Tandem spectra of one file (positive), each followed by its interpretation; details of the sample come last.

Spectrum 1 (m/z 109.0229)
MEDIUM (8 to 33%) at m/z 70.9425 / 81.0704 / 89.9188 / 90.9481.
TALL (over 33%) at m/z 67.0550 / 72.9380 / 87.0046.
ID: Unknown. It comes off at 322 s.

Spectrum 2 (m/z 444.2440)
SHORT (up to 8%) at m/z 59.0502 [C3H7O+] / 205.0484 / 399.2233.
MEDIUM (8 to 33%) at m/z 89.0602 [C4H9O2+] / 133.0859 [C6H13O3+].
TALL (over 33%) at m/z 73.0291 [C3H5O2+] / 444.2442 [precursor].
ID: Likely formula C18H34O11 ([M+NH4]+, ion C18H38NO11+). It comes off at 326 s.
Candidates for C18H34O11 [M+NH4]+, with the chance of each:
O=C(O)CCOCCOCCOCCOCCOCCOCCOCCC(=O)O (0.15)
O=COCCOCCOCCOCCOCCOCCOCCOCCOC=O (in silico) (0.14)
something else (0.71)

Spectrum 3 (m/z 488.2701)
SHORT (up to 8%) at m/z 121.0317 / 315.0113 / 330.7305 / 351.2179.
MEDIUM (8 to 33%) at m/z 89.0602 [C4H9O2+].
TALL (over 33%) at m/z 73.0291 [C3H5O2+] / 488.2697 [precursor].
ID: [M+NH4]+ of C20H38O12; best candidate, uncertain: O=C(O)CCOCCOCCOCCOCCOCCOCCOCCOCCC(=O)O. It comes off at 328 s.
Candidates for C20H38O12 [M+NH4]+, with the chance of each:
O=C(O)CCOCCOCCOCCOCCOCCOCCOCCOCCC(=O)O (0.59)
something else (0.41)

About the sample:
Mass spectrometer: Q Exactive
Preparation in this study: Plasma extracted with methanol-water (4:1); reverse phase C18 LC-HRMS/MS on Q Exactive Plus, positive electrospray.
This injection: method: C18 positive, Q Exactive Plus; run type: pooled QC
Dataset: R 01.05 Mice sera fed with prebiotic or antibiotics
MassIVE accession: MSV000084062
